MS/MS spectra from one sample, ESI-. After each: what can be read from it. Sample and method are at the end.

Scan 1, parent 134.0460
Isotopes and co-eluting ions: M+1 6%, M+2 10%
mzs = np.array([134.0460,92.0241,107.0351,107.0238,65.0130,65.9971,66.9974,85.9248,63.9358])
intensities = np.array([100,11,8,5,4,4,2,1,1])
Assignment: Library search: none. Formula: undetermined. Neutral losses: HCN to 107.0351. Fragments with one fitting formula: 107.0351 C3H7O4-. Observed at 912 s. Energy setting: 30.

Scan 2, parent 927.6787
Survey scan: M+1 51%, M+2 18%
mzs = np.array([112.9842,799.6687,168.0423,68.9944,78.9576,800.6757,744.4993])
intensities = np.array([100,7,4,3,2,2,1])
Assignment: Ion formula C49H97N2NaO10P-; adduct and structure open. Another ion of the same compound would help confirm this. Observed at 873 s. Energy setting: 30.

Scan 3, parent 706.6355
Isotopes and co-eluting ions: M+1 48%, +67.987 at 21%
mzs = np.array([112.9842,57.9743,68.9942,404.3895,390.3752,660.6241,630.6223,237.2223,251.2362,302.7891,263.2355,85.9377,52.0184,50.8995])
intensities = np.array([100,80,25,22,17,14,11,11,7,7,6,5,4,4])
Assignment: Tentative composition C44H84NO5-. Some main peaks are unassigned, so the spectrum may be mixed. Observed at 890 s. Energy setting: 30.

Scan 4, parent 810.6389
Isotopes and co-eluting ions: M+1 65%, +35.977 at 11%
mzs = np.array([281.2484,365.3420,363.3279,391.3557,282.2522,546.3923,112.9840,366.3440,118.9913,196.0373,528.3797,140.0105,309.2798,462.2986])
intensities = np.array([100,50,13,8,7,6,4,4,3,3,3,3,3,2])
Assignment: C47H89NO7P-; most likely C47H90NO7P as [M-H]-. No structure assigned. Class: Glycerophospholipids. Observed at 895 s. Energy setting: 30.
Peak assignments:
281.2484 = C18H33O2-
363.3279 = C24H43O2-
365.3420 = C24H45O2-
546.3923 = C29H57NO6P-

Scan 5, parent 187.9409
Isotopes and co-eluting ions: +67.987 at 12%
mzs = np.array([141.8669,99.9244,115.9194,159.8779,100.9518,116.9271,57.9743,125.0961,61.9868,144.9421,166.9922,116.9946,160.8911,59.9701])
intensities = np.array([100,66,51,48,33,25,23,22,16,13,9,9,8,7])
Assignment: Reads as inorganic or metal-containing ion. Observed at 912 s. Energy setting: 30.

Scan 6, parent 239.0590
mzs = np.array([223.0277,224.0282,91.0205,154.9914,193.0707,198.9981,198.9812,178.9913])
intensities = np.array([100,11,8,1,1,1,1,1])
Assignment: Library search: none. Tentative formulas, best first: C11H12ClN2O2- (score 0.27, explains 46%); C8H15O6S- (score 0.11, explains 46%). Observed at 825 s. Energy setting: 30.

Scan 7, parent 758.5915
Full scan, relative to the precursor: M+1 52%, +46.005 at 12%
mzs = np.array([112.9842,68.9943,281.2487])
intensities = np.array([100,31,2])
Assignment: Ion formula C44H81NNaO7-; adduct and structure open. Another ion of the same compound would help confirm this. Observed at 832 s. Energy setting: 30.

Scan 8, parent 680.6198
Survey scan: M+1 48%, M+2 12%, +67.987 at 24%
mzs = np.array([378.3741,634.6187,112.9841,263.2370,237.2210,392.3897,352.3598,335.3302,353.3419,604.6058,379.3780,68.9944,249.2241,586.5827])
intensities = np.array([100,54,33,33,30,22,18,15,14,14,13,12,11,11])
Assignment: [M+HCOO]- of Cer 41:1;O2, C41H81NO3. Observed at 893 s. Energy setting: 30.

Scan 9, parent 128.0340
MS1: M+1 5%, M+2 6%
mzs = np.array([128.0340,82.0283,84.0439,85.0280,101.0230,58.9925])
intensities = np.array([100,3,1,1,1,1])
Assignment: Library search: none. Formula: undetermined. Neutral losses: HCN to 101.0230, HNCO to 85.0280, CO2 to 84.0439, CH2O2 to 82.0283. Observed at 865 s. Energy setting: 30.

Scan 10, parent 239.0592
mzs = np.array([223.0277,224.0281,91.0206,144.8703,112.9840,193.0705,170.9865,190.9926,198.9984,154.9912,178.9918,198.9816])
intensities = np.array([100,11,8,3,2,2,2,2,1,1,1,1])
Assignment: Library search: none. Tentative formulas, best first: C8H15O6S- (score 0.14, explains 36%); C11H12ClN2O2- (score 0.08, explains 36%). Observed at 890 s. Energy setting: 30.

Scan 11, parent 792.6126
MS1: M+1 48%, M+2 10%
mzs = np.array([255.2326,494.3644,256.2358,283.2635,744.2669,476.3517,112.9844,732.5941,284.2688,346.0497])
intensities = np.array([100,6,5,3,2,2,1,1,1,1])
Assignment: Tentatively the lipid PC O-34:0 (C42H86NO7P, [M+HCOO]-). Observed at 790 s. Energy setting: 30.
Peak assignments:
255.2326 = C16H31O2-

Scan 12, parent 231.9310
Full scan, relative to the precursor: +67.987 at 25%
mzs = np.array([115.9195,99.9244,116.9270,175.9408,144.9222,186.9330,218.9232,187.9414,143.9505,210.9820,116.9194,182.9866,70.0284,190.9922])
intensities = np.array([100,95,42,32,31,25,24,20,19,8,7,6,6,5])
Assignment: Reads as inorganic or metal-containing ion. Observed at 862 s. Energy setting: 30.

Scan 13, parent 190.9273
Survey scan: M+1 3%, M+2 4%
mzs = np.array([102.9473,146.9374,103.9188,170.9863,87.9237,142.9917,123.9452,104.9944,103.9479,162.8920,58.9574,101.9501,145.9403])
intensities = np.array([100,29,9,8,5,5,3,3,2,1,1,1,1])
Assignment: Reads as inorganic or metal-containing ion. Observed at 880 s. Energy setting: 30.

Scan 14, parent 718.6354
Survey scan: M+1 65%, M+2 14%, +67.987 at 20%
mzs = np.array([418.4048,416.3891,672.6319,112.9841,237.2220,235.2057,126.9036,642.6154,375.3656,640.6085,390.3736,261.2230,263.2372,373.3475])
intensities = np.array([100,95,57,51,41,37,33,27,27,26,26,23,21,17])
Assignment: Tentative composition C45H84NO5-. Observed at 878 s. Energy setting: 30.
Peak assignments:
235.2057 = C16H27O-
237.2220 = C16H29O-
261.2230 = C18H29O-
263.2372 = C18H31O-
373.3475 = C26H45O-
390.3736 = C26H48NO-
416.3891 = C28H50NO-
418.4048 = C28H52NO-
672.6319 = C44H82NO3- (loss of CH2O2)

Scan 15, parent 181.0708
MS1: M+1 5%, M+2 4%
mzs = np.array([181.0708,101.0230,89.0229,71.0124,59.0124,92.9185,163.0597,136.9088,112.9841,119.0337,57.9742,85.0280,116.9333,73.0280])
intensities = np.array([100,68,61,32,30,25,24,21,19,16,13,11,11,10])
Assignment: Tentative composition C6H13O6-. This spectrum alone may not be enough to confirm it. Observed at 798 s. Energy setting: 30.

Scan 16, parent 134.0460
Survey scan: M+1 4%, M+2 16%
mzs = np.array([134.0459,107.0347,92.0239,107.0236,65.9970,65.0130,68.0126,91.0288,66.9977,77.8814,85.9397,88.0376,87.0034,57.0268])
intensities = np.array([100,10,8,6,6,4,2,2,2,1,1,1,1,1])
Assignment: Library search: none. Formula: undetermined. Neutral losses: HCN to 107.0347. Fragments with one fitting formula: 107.0347 C3H7O4-. Observed at 807 s. Energy setting: 30.

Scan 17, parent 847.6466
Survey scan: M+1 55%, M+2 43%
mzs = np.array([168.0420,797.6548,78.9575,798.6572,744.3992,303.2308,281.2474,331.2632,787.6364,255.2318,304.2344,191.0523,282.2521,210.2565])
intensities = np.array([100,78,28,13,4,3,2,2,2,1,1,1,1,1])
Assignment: Tentatively the lipid SM 42:2;O2 (C47H93N2O6P, [M+Cl]-). Observed at 825 s. Energy setting: 30.

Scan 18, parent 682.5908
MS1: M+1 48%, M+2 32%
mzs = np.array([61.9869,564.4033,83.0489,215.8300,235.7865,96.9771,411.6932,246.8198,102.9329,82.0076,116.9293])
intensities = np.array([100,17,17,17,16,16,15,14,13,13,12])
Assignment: Reads as inorganic or metal-containing ion. Observed at 883 s. Energy setting: 30.

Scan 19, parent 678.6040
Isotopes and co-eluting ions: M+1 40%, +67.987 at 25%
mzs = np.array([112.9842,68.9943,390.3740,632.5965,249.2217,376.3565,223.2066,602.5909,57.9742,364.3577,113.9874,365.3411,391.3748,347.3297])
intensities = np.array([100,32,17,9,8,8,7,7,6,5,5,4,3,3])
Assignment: Tentative composition C42H80NO5-. Some main peaks are unassigned, so the spectrum may be mixed. Observed at 853 s. Energy setting: 30.

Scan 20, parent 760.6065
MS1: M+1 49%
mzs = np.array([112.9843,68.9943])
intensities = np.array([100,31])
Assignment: Ion formula C44H83NNaO7-; adduct and structure open. Another ion of the same compound would help confirm this. Observed at 875 s. Energy setting: 30.

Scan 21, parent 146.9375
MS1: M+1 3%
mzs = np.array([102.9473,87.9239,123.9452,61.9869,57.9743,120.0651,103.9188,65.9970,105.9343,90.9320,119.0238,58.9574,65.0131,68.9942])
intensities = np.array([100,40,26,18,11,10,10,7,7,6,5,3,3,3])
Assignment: Reads as inorganic or metal-containing ion. Observed at 789 s. Energy setting: 30.

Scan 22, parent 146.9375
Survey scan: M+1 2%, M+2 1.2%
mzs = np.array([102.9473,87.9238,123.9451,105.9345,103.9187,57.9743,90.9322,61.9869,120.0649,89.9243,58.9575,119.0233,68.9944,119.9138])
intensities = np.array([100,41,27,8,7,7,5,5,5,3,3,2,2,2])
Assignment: Reads as inorganic or metal-containing ion. Observed at 919 s. Energy setting: 30.

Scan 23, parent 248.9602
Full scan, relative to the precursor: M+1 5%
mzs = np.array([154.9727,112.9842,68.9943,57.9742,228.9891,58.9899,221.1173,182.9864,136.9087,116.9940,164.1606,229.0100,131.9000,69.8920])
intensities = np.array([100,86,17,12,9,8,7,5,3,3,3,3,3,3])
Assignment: Reads as inorganic or metal-containing ion. Observed at 804 s. Energy setting: 30.

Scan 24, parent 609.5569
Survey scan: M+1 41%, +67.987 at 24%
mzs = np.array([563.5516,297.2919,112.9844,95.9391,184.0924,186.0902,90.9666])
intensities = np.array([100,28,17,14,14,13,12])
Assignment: Tentative composition C37H73N2O4-. Class: Fatty Acyls. Observed at 882 s. Energy setting: 30.
Peak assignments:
297.2919 = C18H37N2O-
563.5516 = C36H71N2O2- (loss of CH2O2)

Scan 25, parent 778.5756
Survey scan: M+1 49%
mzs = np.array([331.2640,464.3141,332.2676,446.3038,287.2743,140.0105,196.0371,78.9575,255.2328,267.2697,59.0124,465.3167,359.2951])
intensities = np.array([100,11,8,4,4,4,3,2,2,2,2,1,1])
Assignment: Tentatively the lipid PE O-40:5 (C45H82NO7P, [M-H]-). Observed at 772 s. Energy setting: 30.
Peak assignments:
331.2640 = C22H35O2-
446.3038 = C23H45NO5P-
464.3141 = C23H47NO6P-

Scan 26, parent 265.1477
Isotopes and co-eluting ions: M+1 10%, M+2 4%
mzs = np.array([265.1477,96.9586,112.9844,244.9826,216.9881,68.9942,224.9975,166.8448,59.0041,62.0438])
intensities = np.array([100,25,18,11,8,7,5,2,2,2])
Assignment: Ion formula C12H25O4S-; adduct and structure open. Observed at 810 s. Energy setting: 30.

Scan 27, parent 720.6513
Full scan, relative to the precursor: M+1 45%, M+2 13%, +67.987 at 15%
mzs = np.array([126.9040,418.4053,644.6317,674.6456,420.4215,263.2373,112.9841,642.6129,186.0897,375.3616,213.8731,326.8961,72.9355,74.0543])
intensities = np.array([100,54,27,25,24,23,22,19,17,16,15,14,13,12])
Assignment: Tentative composition C45H86NO5-. Observed at 907 s. Energy setting: 30.

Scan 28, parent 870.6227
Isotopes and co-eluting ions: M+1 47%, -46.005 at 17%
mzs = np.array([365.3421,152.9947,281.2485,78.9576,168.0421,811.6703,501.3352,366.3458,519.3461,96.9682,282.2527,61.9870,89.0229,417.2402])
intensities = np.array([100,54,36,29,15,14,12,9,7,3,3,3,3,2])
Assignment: Tentative composition C48H89NO10P-. Class: Glycerophospholipids. Observed at 848 s. Energy setting: 30.
Peak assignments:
152.9947 = C3H6O5P-
168.0421 = C4H11NO4P-
281.2485 = C18H33O2-
365.3421 = C24H45O2-
501.3352 = C27H50O6P-
519.3461 = C27H52O7P-

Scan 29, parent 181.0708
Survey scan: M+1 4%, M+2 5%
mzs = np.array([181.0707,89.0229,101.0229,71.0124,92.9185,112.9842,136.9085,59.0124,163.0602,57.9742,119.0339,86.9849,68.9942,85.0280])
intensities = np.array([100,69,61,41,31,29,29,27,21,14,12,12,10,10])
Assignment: Ion formula C6H13O6-; adduct and structure open. Observed at 913 s. Energy setting: 30.

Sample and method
Organism or sample type: Homo sapiens
Mass spectrometer: Thermo LTQ XL
Preparation in this study: Tissue homogenized in 80% methanol, then dichloromethane/methanol (3:1) for lipids; dried extract. UPLC on C18 (50 x 2.1 mm, 1.7 um) with HRMS on Thermo LTQ XL, positive and negative modes.
Method: reversed phase C18 UPLC, LTQ XL
Material: lung tissue
Sample: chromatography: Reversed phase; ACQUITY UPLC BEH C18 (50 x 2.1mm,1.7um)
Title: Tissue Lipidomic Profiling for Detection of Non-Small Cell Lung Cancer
